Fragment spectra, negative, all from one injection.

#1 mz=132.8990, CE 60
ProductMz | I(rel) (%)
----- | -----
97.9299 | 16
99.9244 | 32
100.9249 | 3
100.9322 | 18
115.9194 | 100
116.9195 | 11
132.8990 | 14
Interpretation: Likely inorganic or metal-containing ion. The spectrum may be mixed. Retention time: 681 s.

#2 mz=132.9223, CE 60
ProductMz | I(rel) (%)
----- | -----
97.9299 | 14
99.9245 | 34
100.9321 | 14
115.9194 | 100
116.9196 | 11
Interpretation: Likely inorganic or metal-containing ion. The spectrum may be mixed. Retention time: 572 s.

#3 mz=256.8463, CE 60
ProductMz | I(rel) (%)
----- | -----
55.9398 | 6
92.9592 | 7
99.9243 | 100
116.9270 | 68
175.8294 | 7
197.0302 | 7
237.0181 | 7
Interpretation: Likely inorganic or metal-containing ion. Retention time: 645 s.

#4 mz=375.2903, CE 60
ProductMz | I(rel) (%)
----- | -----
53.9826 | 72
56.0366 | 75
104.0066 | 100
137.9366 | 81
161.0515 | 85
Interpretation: Ion formula probably C24H39O3-. This ion alone may not settle the call. Much of the strong signal is not assigned to this ion. Retention time: 524 s.

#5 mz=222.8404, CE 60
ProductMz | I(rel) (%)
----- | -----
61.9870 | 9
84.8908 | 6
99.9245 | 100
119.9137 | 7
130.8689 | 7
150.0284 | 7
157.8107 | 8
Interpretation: Likely inorganic or metal-containing ion. Retention time: 760 s.

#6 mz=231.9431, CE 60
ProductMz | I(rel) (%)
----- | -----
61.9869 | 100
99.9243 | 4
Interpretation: Likely inorganic or metal-containing ion. Retention time: 657 s.

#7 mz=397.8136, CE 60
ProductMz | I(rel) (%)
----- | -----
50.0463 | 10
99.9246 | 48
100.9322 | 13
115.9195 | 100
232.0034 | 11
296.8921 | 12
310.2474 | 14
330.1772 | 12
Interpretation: Likely inorganic or metal-containing ion. Retention time: 775 s.

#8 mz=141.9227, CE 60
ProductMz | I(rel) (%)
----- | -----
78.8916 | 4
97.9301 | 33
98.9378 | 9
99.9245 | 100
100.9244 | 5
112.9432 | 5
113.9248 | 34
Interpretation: Likely inorganic or metal-containing ion. Retention time: 777 s.

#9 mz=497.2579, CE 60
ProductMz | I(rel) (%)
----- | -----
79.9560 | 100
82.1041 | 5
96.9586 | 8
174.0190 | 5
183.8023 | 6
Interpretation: Ion formula probably C26H41O7S-. Retention time: 700 s.

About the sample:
Organism or sample type: Rattus norvegicus
MS platform: Thermo Q Exactive Orbitrap
Preparation in this study: Feces (100 mg) extracted with 75% methanol, sonicated, centrifuged and filtered; reversed-phase UPLC HSS T3 column, Thermo Q Exactive Orbitrap.
Run details: health: healthy control; treatment: normal saline (control); material: feces; duration: 2 weeks; chromatography: Reversed phase; ACQUITY UPLC HSS T3 (100 x 2.1mm, 1.8um)
Project: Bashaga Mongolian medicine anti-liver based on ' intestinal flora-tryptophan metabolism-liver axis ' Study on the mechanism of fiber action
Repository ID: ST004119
